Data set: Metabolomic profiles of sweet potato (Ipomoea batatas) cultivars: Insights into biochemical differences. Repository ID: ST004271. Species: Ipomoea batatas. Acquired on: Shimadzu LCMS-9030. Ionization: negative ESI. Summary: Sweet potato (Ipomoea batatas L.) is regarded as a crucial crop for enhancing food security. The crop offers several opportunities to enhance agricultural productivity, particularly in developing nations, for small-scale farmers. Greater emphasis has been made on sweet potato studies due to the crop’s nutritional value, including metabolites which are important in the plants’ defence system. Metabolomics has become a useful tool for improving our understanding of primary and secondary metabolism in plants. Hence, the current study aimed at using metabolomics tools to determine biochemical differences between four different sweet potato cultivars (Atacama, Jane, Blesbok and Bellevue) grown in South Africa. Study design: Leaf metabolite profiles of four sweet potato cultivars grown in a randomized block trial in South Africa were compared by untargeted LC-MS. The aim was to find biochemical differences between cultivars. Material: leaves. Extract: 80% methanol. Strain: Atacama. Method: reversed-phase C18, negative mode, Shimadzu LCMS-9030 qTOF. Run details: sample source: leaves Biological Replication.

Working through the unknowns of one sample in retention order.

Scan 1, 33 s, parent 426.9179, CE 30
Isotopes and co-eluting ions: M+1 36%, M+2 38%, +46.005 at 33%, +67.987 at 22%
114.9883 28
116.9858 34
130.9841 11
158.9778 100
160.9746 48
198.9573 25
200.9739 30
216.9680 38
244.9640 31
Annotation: Reads as inorganic or metal-containing ion.

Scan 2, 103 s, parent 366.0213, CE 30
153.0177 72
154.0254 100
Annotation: Composition C12H13O11S-; not identified further. What was isolated is the M+1 isotope of that ion.

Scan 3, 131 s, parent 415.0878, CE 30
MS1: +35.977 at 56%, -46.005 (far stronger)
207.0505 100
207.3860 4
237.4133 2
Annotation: Composition C17H19O12-; not identified further. Another ion of the same compound would help confirm this.
Peak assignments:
207.0505: C7H11O7-
